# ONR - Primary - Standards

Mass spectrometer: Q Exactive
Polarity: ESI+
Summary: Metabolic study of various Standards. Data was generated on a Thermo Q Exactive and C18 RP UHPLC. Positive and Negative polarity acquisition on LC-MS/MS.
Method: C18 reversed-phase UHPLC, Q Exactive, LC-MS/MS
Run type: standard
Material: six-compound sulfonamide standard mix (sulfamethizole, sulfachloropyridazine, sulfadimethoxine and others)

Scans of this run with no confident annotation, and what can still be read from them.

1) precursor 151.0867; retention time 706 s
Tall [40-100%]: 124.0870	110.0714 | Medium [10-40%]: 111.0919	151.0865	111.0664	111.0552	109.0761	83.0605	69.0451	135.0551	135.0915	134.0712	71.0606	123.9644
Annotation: Composition C8H11N2O+; not identified further.

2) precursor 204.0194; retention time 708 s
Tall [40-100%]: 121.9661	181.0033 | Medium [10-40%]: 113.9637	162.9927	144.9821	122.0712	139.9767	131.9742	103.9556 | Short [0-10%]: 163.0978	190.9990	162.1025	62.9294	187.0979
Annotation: Likely metal adduct ion.

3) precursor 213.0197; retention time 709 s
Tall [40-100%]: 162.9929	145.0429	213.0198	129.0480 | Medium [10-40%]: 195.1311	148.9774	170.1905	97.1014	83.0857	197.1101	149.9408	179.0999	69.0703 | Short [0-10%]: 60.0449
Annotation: No annotation.

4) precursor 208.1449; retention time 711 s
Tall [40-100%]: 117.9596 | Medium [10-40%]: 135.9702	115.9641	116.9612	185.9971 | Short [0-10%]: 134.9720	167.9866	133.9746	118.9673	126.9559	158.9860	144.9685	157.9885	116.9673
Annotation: Best ion formula, uncertain: C11H18N3O+. This scan alone may not settle the call. Much of the strong signal is not assigned to this ion.

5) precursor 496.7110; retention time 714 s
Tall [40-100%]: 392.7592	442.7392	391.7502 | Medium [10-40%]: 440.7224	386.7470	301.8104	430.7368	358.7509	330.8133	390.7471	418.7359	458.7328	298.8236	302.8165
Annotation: Likely inorganic or metal-containing ion.

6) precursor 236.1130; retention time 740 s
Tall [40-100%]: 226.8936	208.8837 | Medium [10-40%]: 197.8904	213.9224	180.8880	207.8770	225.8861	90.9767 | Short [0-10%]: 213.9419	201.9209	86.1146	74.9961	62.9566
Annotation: Likely inorganic or metal-containing ion.

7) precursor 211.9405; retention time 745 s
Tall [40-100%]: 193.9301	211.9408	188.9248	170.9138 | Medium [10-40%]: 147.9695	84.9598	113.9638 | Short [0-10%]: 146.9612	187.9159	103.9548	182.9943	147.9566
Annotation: Likely inorganic or metal-containing ion.
